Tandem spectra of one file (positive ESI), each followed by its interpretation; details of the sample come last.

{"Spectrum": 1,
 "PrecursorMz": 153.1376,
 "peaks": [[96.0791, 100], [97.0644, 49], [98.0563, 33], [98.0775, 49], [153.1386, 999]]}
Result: Best ion formula, uncertain: C9H17N2+. This scan alone may not settle the call. RT = 9.0 min

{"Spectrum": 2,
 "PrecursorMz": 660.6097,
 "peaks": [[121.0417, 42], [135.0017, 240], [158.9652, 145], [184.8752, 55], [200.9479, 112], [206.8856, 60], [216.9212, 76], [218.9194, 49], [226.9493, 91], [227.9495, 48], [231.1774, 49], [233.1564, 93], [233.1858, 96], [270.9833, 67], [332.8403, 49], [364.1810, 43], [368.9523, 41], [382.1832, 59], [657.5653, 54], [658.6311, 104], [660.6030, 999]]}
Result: Likely inorganic or metal-containing ion. Estimated probability 0.65. RT = 9.2 min

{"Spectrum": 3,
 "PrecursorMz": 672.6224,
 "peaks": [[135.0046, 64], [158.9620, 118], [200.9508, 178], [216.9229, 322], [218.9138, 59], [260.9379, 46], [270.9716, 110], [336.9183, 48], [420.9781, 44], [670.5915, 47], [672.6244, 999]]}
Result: Likely inorganic or metal-containing ion. Estimated probability 0.65. RT = 9.7 min

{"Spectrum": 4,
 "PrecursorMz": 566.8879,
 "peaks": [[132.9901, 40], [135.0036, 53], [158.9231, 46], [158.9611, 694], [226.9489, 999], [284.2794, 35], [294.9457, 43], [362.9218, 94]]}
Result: Likely inorganic or metal-containing ion. Estimated probability 0.80. RT = 9.8 min

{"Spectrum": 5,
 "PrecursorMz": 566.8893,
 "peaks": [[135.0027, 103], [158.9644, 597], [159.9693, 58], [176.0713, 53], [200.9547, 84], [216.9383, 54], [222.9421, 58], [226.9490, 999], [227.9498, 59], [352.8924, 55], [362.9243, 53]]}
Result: Likely inorganic or metal-containing ion. Estimated probability 0.80. RT = 9.9 min

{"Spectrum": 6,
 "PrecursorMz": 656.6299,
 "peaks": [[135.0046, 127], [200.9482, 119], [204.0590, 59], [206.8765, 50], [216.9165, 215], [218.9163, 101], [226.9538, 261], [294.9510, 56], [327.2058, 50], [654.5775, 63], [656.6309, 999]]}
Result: Likely inorganic or metal-containing ion. Estimated probability 0.65. RT = 10.0 min

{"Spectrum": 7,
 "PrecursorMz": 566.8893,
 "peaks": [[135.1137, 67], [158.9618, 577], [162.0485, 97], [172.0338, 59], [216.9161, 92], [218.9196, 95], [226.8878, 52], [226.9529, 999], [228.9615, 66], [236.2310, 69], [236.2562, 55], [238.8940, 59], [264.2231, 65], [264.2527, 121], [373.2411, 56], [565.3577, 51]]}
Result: Likely inorganic or metal-containing ion. This scan alone may not settle the call. Estimated probability 0.78. RT = 10.0 min

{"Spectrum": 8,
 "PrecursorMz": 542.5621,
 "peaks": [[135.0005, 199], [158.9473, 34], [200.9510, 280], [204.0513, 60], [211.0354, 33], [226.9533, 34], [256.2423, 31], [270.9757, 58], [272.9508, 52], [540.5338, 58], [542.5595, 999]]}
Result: Likely inorganic or metal-containing ion. Estimated probability 0.65. RT = 10.1 min

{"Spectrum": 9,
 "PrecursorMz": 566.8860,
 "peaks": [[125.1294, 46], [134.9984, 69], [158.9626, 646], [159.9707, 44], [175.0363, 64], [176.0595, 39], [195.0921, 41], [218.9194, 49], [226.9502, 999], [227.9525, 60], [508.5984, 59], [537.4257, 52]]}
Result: Likely inorganic or metal-containing ion. Estimated probability 0.80. RT = 10.1 min

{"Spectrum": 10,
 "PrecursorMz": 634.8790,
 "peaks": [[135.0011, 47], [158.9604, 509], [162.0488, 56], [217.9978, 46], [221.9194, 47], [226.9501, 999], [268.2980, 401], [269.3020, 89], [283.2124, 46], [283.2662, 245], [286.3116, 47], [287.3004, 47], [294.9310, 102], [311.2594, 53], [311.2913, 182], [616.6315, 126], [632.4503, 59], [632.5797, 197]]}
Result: Likely inorganic or metal-containing ion. This scan alone may not settle the call. Estimated probability 0.76. RT = 10.1 min

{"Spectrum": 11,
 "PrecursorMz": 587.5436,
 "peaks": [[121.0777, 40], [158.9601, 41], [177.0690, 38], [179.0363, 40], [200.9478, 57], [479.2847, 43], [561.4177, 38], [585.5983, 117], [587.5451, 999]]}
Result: Likely inorganic or metal-containing ion. This scan alone may not settle the call. Estimated probability 0.78. RT = 10.5 min

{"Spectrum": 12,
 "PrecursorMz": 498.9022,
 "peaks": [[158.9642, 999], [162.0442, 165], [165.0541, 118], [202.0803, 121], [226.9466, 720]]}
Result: Likely inorganic or metal-containing ion. Estimated probability 0.65. RT = 10.6 min

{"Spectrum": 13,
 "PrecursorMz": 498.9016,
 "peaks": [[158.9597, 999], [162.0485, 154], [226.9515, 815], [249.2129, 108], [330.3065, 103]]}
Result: Likely inorganic or metal-containing ion. This scan alone may not settle the call. Estimated probability 0.77. RT = 10.7 min

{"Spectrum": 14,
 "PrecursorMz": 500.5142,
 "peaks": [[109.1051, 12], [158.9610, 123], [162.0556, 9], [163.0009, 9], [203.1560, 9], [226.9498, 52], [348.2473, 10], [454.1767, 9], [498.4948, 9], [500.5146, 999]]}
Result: Likely inorganic or metal-containing ion. Estimated probability 0.80. RT = 10.8 min

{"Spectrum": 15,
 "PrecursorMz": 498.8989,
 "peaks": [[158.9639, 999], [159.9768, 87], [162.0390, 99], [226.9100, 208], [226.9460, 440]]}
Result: Likely inorganic or metal-containing ion. This scan alone may not settle the call. Estimated probability 0.77. RT = 11.3 min

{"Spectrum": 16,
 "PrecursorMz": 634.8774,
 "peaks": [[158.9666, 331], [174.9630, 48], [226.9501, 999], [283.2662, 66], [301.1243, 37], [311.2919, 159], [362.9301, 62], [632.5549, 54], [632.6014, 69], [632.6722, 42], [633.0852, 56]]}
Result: Likely inorganic or metal-containing ion. Estimated probability 0.80. RT = 11.7 min

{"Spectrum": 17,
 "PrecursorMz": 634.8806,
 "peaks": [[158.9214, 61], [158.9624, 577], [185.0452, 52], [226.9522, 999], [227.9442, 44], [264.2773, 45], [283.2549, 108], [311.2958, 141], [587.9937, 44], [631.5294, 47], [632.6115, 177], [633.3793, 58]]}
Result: Likely inorganic or metal-containing ion. Estimated probability 0.80. RT = 11.8 min

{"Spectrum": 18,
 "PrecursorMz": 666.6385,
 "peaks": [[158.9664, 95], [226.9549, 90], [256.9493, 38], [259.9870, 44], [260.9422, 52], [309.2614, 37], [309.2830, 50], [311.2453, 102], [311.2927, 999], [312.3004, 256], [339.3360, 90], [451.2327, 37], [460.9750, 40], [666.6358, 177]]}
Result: Best ion formula, uncertain: C42H84NO4+. This scan alone may not settle the call. Estimated probability 0.70. RT = 11.8 min

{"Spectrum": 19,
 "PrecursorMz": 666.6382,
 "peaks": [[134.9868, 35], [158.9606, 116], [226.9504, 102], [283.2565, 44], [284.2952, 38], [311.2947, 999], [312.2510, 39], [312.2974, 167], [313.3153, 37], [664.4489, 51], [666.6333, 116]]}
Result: Best ion formula, uncertain: C42H84NO4+. This scan alone may not settle the call. RT = 11.9 min

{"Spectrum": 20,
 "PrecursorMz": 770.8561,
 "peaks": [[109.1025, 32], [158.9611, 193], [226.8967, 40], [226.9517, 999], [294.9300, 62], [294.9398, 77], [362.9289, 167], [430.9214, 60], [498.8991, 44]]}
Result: Reads as salt cluster ion (C11H7O18F6Na10+). Estimated probability 0.90. RT = 11.9 min

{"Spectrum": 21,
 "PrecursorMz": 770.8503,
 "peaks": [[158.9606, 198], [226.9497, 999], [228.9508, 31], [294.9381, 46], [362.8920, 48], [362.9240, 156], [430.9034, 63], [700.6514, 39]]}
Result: Reads as salt cluster ion (C11H7O18F6Na10+). This scan alone may not settle the call. Estimated probability 0.88. RT = 12.0 min

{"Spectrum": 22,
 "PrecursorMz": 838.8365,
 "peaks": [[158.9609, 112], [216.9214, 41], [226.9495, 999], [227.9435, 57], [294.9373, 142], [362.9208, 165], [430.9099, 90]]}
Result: Reads as salt cluster ion (C12H8O20F6Na11+). Estimated probability 0.89. RT = 12.1 min

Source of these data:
Source given for the study: animalia
Instrument: maXis
Preparation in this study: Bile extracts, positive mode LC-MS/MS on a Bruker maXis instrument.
Method: positive mode LC-MS/MS, maXis
Material: bile
Project: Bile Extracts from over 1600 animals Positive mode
